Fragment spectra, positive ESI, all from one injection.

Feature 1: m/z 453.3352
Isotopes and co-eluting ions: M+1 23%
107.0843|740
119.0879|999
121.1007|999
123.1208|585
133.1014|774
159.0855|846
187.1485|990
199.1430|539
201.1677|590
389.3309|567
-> Tentative composition C30H45O3+. Some main peaks are unassigned, so the spectrum may be mixed. tR 1.2 min. Energy setting: 20.

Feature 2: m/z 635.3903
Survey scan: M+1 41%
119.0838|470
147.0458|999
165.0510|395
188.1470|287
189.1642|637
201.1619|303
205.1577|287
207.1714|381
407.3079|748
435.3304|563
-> Tentative composition C39H55O7+. This spectrum alone may not be enough to confirm it. Some main peaks are unassigned, so the spectrum may be mixed. tR 1.4 min. Energy setting: 20.

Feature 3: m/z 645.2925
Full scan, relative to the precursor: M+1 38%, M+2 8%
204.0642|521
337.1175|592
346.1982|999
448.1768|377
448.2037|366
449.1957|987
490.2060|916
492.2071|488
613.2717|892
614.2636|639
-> Precursor loses CH4O to 613.2717. tR 0.4 min. Energy setting: 20.

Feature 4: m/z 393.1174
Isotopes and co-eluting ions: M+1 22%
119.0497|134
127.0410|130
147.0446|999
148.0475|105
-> Fragment formulas: 147.0446 C9H7O2+, 119.0497 C8H7O+. Tentative composition C19H21O9+. tR 0.3 min. Energy setting: 20.

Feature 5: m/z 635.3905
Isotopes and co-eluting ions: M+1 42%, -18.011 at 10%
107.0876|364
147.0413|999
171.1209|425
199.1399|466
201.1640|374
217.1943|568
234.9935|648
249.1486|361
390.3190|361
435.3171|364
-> No confident match or formula. tR 1.5 min. Energy setting: 20.

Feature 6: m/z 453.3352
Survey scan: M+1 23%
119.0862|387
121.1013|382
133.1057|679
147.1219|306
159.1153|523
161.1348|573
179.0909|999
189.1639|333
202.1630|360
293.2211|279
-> Tentative composition C30H45O3+. Some main peaks are unassigned, so the spectrum may be mixed. tR 1.2 min. Energy setting: 20.

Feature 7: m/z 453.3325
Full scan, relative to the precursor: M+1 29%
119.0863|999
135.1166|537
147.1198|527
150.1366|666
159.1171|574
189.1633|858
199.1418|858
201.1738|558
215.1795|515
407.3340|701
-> Tentative composition C30H45O3+. A better scan would help confirm this. Some main peaks are unassigned, so the spectrum may be mixed. tR 1.2 min. Energy setting: 20.

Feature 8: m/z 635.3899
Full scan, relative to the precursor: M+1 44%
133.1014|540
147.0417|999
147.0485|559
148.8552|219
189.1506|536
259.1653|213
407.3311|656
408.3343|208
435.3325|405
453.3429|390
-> Small ions: 133.1014 C10H13+. tR 1.5 min. Energy setting: 20.

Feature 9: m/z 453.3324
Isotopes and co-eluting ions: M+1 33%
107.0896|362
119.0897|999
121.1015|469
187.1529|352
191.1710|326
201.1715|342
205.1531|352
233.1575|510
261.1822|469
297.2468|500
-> Tentative composition C30H45O3+. A better scan would help confirm this. Some main peaks are unassigned, so the spectrum may be mixed. tR 1.3 min. Energy setting: 20.

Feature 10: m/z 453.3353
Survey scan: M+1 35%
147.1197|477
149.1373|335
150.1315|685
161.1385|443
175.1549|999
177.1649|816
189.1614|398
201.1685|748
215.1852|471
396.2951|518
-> Tentative composition C30H45O3+. Some main peaks are unassigned, so the spectrum may be mixed. tR 1.3 min. Energy setting: 20.

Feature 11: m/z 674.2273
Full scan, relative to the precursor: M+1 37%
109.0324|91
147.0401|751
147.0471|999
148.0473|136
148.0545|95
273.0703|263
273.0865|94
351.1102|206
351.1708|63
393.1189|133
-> Composition C29H40NO17+; not identified further. A better scan would help confirm this. Some main peaks are unassigned, so the spectrum may be mixed. tR 0.4 min. Energy setting: 20.

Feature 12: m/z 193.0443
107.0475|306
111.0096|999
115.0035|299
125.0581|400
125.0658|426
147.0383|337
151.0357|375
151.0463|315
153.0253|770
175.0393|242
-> Precursor loses C2H2O to 151.0357. tR 0.3 min. Energy setting: 20.

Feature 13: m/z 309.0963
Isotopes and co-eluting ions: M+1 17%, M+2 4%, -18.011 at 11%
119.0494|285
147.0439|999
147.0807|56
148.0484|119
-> Fragments: 147.0807 C10H11O+, 147.0439 C9H7O2+, 119.0494 C8H7O+. [M+H-H2O]+ of C15H18O8; a weak lead is O=C(C=Cc1ccc(O)cc1)OC1C(O)OC(CO)C(O)C1O or something close to it. Likely class: Cinnamic acids and derivatives. tR 0.3 min. Energy setting: 20.

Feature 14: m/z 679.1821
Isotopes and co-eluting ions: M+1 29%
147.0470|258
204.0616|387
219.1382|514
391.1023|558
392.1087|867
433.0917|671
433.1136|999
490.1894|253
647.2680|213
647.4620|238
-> Main product ions: 433.1136 C21H21O10+, 391.1023 C19H19O9+. Tentative composition C29H36NaO17+. tR 0.3 min. Energy setting: 20.

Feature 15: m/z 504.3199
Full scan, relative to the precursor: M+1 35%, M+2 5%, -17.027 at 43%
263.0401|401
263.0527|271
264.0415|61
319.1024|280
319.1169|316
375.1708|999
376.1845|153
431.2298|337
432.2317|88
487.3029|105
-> Tentative composition C29H47NO4P+. A better scan would help confirm this. Some main peaks are unassigned, so the spectrum may be mixed. tR 1.8 min. Energy setting: 20.

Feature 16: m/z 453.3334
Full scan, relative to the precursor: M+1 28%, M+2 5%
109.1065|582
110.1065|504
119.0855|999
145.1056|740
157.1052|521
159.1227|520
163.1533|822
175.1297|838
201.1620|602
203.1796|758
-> Composition C30H45O3+; not identified further. Some main peaks are unassigned, so the spectrum may be mixed. tR 1.3 min. Energy setting: 20.

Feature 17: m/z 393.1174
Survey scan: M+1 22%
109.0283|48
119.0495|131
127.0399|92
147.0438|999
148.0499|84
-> Assigned ions: 147.0438 C9H7O2+, 127.0399 C6H7O3+, 119.0495 C8H7O+, 109.0283 C6H5O2+. Tentative composition C19H21O9+. tR 0.3 min. Energy setting: 20.

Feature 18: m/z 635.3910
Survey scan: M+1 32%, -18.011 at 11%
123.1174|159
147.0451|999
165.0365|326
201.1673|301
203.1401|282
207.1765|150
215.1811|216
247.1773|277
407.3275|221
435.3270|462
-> Small ions: 123.1174 C9H15+. tR 1.4 min. Energy setting: 20.

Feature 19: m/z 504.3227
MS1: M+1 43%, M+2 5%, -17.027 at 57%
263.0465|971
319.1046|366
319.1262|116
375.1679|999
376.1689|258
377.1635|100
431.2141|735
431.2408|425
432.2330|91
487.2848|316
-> Tentative composition C29H47NO4P+. A better scan would help confirm this. Some main peaks are unassigned, so the spectrum may be mixed. tR 1.8 min. Energy setting: 20.

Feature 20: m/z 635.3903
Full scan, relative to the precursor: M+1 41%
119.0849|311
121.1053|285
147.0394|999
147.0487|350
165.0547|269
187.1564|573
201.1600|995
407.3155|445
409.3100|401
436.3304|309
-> Tentative composition C39H55O7+. Some main peaks are unassigned, so the spectrum may be mixed. tR 1.4 min. Energy setting: 20.

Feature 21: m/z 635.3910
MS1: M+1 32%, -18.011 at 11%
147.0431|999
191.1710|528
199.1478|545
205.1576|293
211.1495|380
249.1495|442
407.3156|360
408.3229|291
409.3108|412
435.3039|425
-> Tentative composition C39H55O7+. tR 1.4 min. Energy setting: 20.

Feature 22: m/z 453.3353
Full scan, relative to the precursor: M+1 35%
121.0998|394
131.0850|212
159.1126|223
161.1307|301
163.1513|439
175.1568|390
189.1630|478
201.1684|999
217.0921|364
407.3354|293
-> Assigned ions: 189.1630 C14H21+, 131.0850 C10H11+. Tentative composition C30H45O3+. Some main peaks are unassigned, so the spectrum may be mixed. tR 1.3 min. Energy setting: 20.

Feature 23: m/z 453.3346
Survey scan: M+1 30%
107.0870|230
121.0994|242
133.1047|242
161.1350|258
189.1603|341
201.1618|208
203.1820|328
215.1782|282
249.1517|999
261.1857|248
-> Tentative composition C30H45O3+. Some main peaks are unassigned, so the spectrum may be mixed. tR 1.3 min. Energy setting: 20.

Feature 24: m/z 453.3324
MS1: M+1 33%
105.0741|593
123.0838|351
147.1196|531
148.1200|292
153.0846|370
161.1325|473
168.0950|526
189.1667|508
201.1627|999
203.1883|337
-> Tentative composition C30H45O3+. A better scan would help confirm this. Some main peaks are unassigned, so the spectrum may be mixed. tR 1.3 min. Energy setting: 20.

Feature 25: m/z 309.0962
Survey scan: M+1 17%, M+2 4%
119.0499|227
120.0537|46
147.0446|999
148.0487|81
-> [M+H-H2O]+ of C15H18O8; a weak lead is O=C(C=Cc1ccc(O)cc1)OC1C(O)OC(CO)C(O)C1O or something close to it. Likely class: Cinnamic acids and derivatives. tR 0.2 min. Energy setting: 20.

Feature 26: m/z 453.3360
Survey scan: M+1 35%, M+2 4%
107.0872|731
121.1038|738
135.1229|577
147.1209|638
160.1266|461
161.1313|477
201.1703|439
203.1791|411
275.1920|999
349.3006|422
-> Tentative composition C30H45O3+. Some main peaks are unassigned, so the spectrum may be mixed. tR 1.2 min. Energy setting: 20.

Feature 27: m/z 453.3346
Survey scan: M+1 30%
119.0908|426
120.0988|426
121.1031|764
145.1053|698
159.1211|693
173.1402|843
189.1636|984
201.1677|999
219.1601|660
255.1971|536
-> Tentative composition C30H45O3+. Some main peaks are unassigned, so the spectrum may be mixed. tR 1.3 min. Energy setting: 20.

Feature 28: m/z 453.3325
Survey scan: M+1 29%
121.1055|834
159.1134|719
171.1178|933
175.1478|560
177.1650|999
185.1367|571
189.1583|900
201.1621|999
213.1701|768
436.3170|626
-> Tentative composition C30H45O3+. A better scan would help confirm this. Some main peaks are unassigned, so the spectrum may be mixed. tR 1.2 min. Energy setting: 20.

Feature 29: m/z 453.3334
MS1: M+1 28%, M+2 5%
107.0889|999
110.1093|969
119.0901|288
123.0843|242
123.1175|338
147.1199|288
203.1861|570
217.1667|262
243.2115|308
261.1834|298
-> Tentative composition C30H45O3+. A better scan would help confirm this. Some main peaks are unassigned, so the spectrum may be mixed. tR 1.3 min. Energy setting: 20.

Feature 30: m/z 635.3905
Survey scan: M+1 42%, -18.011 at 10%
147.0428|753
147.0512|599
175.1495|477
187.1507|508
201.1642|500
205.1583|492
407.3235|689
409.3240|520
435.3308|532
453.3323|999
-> Tentative composition C39H55O7+. This spectrum alone may not be enough to confirm it. Some main peaks are unassigned, so the spectrum may be mixed. tR 1.5 min. Energy setting: 20.

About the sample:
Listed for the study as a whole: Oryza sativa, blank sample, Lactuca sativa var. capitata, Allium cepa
Instrument: Waters Xevo G2 Q-Tof
Run details: tissue: fruit; organism: Prunus mume
Data set: Food lipidomics for 155 agricultural plant products
Accession: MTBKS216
